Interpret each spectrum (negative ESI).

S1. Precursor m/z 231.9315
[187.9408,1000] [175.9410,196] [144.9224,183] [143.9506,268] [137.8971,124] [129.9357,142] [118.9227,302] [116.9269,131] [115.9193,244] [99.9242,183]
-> Reads as inorganic or metal-containing ion. RT = 4.6 min Energy setting: 21.5.

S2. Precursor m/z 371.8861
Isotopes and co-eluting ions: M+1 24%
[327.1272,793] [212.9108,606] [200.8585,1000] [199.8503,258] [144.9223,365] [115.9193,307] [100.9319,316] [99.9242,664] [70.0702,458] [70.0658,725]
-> Reads as inorganic or metal-containing ion. RT = 4.6 min Energy setting: 21.5.

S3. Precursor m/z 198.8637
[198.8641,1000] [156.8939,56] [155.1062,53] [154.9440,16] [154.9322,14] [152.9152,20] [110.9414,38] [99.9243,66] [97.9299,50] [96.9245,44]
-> Reads as inorganic or metal-containing ion. RT = 4.6 min Energy setting: 21.5.

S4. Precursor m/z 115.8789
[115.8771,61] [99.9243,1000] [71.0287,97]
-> Reads as inorganic or metal-containing ion. A better scan would help confirm this. The spectrum may be mixed. RT = 4.6 min Energy setting: 21.5.

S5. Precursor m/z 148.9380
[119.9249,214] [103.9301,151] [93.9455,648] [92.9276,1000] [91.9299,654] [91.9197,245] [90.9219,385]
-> Reads as inorganic or metal-containing ion. The spectrum may be mixed. RT = 4.6 min Energy setting: 21.5.

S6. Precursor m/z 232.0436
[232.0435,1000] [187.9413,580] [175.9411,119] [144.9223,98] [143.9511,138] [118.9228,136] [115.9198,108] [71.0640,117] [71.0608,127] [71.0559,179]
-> Reads as inorganic or metal-containing ion. The spectrum may be mixed. RT = 4.6 min Energy setting: 21.5.

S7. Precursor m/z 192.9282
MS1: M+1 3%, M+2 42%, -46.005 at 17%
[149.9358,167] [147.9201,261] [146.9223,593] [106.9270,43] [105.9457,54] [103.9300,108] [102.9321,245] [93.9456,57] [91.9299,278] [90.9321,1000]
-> Reads as inorganic or metal-containing ion. RT = 4.6 min Energy setting: 21.5.

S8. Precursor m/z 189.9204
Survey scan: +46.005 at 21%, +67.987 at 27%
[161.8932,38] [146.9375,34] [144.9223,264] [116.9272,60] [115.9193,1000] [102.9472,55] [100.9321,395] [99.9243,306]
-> Reads as inorganic or metal-containing ion. RT = 4.6 min Energy setting: 21.5.

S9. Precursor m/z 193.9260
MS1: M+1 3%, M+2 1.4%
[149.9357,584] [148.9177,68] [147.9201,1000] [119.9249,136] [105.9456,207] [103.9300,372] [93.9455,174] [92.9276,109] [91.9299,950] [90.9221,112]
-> Reads as inorganic or metal-containing ion. RT = 4.6 min Energy setting: 21.5.

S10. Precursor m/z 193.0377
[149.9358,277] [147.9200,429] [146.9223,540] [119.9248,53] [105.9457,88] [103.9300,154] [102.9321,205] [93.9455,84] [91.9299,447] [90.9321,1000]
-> Reads as inorganic or metal-containing ion. The spectrum may be mixed. RT = 4.6 min Energy setting: 21.5.

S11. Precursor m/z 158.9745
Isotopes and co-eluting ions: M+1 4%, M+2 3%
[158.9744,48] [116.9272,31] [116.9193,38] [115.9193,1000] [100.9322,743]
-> Reads as inorganic or metal-containing ion. RT = 4.6 min Energy setting: 21.5.

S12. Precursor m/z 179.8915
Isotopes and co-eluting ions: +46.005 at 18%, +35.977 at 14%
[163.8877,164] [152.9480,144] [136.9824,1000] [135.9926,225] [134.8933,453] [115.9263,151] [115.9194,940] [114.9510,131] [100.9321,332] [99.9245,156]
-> Reads as inorganic or metal-containing ion. RT = 4.6 min Energy setting: 21.5.

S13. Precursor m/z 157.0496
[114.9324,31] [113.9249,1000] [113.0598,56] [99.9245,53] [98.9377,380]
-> Reads as inorganic or metal-containing ion. The spectrum may be mixed. RT = 4.6 min Energy setting: 21.5.

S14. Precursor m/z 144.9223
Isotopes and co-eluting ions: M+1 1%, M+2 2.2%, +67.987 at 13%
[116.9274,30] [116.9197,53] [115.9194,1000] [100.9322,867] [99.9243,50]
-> Reads as inorganic or metal-containing ion. RT = 4.6 min Energy setting: 21.5.

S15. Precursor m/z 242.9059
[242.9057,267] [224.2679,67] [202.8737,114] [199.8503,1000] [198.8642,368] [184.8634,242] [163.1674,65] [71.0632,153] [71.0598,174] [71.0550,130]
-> Reads as inorganic or metal-containing ion. RT = 4.6 min Energy setting: 21.5.

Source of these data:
Species: Solanum lycopersicum
MS platform: Thermo Q Exactive Plus Orbitrap
Preparation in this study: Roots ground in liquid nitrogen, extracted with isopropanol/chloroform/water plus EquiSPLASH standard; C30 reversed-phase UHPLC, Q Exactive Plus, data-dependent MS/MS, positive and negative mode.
Sample: treatment: control (no waterlogging); extract: isopropanol/chloroform/methanol lipid extraction; material: roots; strain: Moneymaker; method: C30 reversed phase, negative mode
Dataset: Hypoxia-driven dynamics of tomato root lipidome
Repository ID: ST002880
